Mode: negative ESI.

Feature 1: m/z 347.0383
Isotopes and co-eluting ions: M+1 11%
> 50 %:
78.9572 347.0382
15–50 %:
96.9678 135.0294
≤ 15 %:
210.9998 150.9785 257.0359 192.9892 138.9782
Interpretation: The ion is C10H12N4O8P-. A better scan would help confirm this. Some main peaks are unassigned, so the spectrum may be mixed. Retention time: 175 s. Energy setting: 30.

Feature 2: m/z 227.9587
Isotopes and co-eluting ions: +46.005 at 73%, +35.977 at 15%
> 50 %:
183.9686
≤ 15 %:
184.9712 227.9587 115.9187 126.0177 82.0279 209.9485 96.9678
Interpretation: Likely inorganic or metal-containing ion. Estimated probability 0.80. Retention time: 156 s. Energy setting: 30.

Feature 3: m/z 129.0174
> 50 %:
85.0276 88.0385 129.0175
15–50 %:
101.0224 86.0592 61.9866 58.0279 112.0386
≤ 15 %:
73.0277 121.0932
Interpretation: Neutral losses: CO to 101.0224, CO2 to 85.0276. Formula: undetermined. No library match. The spectrum may be mixed. Retention time: 162 s. Energy setting: 30.

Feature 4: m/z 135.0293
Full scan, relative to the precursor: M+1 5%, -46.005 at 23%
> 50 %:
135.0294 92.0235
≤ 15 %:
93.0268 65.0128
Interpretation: Tentative composition C4H7O5-. This ion alone may not settle the call. Retention time: 157 s. Energy setting: 30.

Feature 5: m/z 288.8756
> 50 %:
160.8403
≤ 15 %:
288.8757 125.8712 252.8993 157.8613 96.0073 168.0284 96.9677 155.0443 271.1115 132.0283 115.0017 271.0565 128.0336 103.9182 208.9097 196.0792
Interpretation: Likely inorganic or metal-containing ion. Estimated probability 0.80. The spectrum may be mixed. Retention time: 154 s. Energy setting: 30.

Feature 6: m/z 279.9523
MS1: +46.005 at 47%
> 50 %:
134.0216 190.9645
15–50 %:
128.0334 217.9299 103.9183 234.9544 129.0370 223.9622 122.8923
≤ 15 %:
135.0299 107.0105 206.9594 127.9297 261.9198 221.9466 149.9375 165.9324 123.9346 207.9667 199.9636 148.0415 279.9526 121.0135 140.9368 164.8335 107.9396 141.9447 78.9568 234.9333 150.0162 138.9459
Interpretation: Likely inorganic or metal-containing ion. Estimated probability 0.80. Retention time: 155 s. Energy setting: 30.

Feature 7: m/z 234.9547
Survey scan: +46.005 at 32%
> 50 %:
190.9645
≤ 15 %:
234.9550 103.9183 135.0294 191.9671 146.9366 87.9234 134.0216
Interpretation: Likely inorganic or metal-containing ion. Estimated probability 0.80. Retention time: 157 s. Energy setting: 30.

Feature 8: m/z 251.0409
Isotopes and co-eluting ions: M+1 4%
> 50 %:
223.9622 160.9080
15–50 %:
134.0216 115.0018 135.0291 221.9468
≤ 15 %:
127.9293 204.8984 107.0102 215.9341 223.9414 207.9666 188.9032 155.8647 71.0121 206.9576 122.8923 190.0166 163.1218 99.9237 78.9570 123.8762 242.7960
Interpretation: Likely inorganic or metal-containing ion. Estimated probability 0.80. Retention time: 160 s. Energy setting: 30.

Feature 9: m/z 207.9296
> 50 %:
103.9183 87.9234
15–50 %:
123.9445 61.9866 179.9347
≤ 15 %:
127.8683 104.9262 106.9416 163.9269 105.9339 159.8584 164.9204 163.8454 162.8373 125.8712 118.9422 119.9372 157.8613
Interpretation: Likely inorganic or metal-containing ion. Estimated probability 0.80. Retention time: 166 s. Energy setting: 30.

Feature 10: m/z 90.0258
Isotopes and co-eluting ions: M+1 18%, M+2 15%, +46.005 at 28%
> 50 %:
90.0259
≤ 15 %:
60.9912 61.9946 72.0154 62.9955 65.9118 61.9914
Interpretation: Neutral losses: H2O to 72.0154, C2H4 to 61.9946. Formula: undetermined. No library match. Retention time: 175 s. Energy setting: 30.

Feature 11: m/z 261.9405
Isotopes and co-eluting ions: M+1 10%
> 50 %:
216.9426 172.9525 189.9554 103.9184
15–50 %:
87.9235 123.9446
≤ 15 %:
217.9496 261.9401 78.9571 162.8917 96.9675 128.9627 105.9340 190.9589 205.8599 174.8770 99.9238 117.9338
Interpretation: Likely inorganic or metal-containing ion. Estimated probability 0.80. Retention time: 176 s. Energy setting: 30.

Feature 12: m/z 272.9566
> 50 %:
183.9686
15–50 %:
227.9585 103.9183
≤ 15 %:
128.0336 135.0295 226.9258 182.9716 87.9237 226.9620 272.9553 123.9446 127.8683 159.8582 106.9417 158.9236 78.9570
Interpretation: Likely inorganic or metal-containing ion. Estimated probability 0.80. Retention time: 154 s. Energy setting: 30.

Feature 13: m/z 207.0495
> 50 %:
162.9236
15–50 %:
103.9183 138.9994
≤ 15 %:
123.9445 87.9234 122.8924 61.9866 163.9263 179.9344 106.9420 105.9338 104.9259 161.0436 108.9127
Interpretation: Likely inorganic or metal-containing ion. A better scan would help confirm this. Estimated probability 0.78. The spectrum may be mixed. Retention time: 177 s. Energy setting: 30.

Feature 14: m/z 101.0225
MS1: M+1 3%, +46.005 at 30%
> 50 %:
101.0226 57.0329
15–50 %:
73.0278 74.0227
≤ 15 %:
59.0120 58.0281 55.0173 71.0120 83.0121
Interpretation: Neutral losses: CO to 73.0278, C2H2O to 59.0120, CO2 to 57.0329. Formula: undetermined. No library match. Retention time: 175 s. Energy setting: 30.

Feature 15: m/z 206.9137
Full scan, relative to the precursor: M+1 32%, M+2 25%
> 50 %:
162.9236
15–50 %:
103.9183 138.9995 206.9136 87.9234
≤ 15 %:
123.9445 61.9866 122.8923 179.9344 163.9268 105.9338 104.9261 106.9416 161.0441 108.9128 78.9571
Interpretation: Likely inorganic or metal-containing ion. Estimated probability 0.80. Retention time: 171 s. Energy setting: 30.

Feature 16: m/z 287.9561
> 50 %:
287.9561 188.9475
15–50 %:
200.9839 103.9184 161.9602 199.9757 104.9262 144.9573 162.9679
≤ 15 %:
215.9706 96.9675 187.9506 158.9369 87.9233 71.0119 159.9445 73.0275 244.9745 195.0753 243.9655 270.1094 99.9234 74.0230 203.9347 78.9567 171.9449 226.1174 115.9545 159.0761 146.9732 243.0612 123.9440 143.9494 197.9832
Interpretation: Likely inorganic or metal-containing ion. Estimated probability 0.80. Retention time: 178 s. Energy setting: 30.

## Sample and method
Sample origin: Homo sapiens
This injection: strain: RKO; time: 72 h pyruvate deprivation; treatment: nicotinamide 10 mM for 6 h, then pyruvate deprivation; material: colorectal cancer cells; method: negative mode, HSS T3 reversed phase; genotype: wild type (negative control shRNA)
Project: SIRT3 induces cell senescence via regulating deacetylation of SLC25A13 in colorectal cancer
